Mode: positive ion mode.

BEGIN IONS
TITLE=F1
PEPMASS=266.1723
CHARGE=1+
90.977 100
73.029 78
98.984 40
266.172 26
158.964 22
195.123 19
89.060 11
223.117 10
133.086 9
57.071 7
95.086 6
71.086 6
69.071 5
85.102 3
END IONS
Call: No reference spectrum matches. No formula scored well. RT 352 s.

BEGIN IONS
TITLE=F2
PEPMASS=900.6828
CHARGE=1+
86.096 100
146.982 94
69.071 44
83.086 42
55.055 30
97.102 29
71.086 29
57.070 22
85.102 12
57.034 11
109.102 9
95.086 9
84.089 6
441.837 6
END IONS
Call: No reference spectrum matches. No formula scored well. RT 352 s.

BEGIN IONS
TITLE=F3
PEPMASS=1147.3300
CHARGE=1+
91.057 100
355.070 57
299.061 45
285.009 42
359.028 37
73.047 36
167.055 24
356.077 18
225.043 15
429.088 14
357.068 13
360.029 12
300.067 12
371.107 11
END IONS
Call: Reads as siloxane background ion. RT 353 s.

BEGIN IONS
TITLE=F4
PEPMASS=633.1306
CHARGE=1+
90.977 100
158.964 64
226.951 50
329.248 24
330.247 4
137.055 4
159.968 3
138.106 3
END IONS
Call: Reads as inorganic or metal-containing ion. RT 353 s.

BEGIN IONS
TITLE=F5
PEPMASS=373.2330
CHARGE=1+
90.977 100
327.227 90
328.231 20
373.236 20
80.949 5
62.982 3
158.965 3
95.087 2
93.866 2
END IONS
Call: Best ion formula, uncertain: C21H34NaO4+. May be an in-source fragment. Much of the strong signal is not assigned to this ion. RT 354 s.

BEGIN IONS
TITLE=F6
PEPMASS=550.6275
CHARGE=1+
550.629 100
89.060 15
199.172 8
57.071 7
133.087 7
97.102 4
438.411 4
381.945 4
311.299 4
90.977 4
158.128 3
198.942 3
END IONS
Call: Best ion formula, uncertain: C38H80N+. RT 354 s.

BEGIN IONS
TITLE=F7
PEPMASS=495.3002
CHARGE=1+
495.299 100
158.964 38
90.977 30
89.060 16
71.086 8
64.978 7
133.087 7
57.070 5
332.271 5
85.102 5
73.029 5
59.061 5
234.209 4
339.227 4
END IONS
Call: Ion formula C29H45NaO3P+; adduct and structure open. This ion alone may not settle the call. RT 354 s.

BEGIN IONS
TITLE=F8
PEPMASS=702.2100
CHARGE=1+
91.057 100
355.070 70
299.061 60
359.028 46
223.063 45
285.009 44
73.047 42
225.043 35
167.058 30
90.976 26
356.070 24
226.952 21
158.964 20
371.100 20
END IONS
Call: Reads as siloxane background ion. RT 356 s.

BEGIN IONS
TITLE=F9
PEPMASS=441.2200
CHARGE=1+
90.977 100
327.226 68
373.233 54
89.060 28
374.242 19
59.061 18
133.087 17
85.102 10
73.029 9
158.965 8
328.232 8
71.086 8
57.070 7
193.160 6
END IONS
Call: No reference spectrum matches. No formula scored well. RT 357 s.

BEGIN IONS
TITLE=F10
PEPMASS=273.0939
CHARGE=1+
273.094 100 precursor
150.103 10
118.973 4
256.267 3
203.145 2
201.167 2
80.948 2
233.078 2
232.158 1
90.977 1
135.081 1 C9H11O+
97.065 1 C6H9O+
70.066 1
62.982 1
END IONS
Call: Best ion formula, uncertain: C10H18NaO7+. This ion alone may not settle the call. RT 360 s.

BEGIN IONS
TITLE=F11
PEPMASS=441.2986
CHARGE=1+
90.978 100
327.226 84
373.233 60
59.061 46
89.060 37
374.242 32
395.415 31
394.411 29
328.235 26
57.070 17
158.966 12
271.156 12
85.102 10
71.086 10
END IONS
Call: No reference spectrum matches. No formula scored well. RT 360 s.

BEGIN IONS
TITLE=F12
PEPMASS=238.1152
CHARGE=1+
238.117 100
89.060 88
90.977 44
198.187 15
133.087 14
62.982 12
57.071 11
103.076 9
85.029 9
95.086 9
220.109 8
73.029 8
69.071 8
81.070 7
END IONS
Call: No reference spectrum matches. No formula scored well. RT 361 s.

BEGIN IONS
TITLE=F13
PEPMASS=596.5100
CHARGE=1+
89.060 100
133.086 46
57.071 25 C4H9+
90.977 22
71.086 21 C5H11+
158.966 18
85.102 10 C6H13+
177.114 8
226.953 7
327.206 6
90.064 6
459.888 6
73.029 5 C3H5O2+
73.066 4 C4H9O+
END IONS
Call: [M+NH4]+ of C32H66O8; a weak lead is CCCCCCCCCCCCCCCCCCOCCOCCOCCOCCOCCOCCOCCO or something close to it. RT 361 s.
Candidates for C32H66O8 [M+NH4]+, with the chance of each: CCCCCCCCCCCCCCCCCCOCCOCCOCCOCCOCCOCCOCCO 63% | something else 37%

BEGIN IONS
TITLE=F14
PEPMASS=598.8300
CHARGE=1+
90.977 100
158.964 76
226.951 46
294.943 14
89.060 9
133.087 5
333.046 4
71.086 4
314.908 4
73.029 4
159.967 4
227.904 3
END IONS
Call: Reads as inorganic or metal-containing ion. RT 361 s.

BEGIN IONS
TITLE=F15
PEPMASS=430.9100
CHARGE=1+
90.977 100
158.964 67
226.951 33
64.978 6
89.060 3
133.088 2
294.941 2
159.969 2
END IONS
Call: Reads as inorganic or metal-containing ion. RT 362 s.

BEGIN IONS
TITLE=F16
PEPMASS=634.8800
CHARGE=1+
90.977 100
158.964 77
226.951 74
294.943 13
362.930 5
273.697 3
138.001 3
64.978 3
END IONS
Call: Reads as inorganic or metal-containing ion. RT 363 s.

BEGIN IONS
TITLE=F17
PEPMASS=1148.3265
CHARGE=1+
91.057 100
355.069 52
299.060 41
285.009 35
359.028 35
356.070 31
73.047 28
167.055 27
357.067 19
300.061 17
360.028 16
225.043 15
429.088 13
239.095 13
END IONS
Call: Reads as siloxane background ion. RT 363 s.

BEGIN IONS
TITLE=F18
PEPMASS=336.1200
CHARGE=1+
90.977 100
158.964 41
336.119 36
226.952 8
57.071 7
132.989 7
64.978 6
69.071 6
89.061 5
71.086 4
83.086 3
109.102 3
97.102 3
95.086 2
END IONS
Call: Best ion formula, uncertain: C18H19NNaO4+. Much of the strong signal is not assigned to this ion. RT 364 s.

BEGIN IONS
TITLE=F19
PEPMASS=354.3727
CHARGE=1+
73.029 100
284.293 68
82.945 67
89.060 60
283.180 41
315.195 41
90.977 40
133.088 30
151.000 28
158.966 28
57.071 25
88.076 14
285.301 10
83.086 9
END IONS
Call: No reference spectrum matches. No formula scored well. RT 366 s.

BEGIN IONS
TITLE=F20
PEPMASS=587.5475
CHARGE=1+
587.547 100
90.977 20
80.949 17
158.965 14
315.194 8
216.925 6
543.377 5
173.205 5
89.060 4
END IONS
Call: Reads as inorganic or metal-containing ion. RT 366 s.

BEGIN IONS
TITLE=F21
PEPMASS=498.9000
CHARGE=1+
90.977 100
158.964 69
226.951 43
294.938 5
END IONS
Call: Likely salt cluster ion: C7H3O10F6Na6+. RT 367 s.

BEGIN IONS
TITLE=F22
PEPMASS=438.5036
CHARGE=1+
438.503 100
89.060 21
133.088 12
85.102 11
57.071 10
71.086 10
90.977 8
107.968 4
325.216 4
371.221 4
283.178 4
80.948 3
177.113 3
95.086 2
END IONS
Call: Best ion formula, uncertain: C30H64N+. This scan alone may not settle the call. RT 368 s.

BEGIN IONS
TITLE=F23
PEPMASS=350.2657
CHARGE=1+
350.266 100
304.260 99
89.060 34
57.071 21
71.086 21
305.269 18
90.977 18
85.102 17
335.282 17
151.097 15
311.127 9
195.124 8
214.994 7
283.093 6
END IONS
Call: Best ion formula, uncertain: C21H36NO3+. This scan alone may not settle the call. RT 368 s.

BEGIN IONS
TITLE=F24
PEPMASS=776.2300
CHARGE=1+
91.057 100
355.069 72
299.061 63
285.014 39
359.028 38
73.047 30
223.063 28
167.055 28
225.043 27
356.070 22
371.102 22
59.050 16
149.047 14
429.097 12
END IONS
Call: Reads as siloxane background ion. RT 369 s.

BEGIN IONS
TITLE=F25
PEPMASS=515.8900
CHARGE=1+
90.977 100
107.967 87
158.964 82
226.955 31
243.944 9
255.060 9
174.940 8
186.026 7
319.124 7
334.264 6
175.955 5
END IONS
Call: Reads as inorganic or metal-containing ion. RT 370 s.

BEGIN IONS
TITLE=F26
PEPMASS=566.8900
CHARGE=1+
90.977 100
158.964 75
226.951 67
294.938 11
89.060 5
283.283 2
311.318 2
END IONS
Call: Reads as inorganic or metal-containing ion. RT 371 s.

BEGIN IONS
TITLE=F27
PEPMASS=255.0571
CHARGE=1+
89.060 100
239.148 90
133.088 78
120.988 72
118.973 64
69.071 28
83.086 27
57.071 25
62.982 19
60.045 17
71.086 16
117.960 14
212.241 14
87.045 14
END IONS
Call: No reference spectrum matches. No formula scored well. RT 371 s.

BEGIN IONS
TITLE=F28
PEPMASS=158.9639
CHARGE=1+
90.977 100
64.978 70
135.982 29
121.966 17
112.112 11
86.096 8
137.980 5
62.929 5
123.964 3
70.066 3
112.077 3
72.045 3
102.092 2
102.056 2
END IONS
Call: Reads as inorganic or metal-containing ion. This scan alone may not settle the call. RT 372 s.

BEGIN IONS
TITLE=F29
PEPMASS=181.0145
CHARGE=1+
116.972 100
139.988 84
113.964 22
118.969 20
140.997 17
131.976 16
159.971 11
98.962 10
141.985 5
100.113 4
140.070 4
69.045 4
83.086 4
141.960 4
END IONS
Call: Reads as inorganic or metal-containing ion. RT 372 s.

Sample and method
Acquired on: Q Exactive
Sample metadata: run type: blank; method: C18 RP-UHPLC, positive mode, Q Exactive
Dataset: ONR HumanStudy
MassIVE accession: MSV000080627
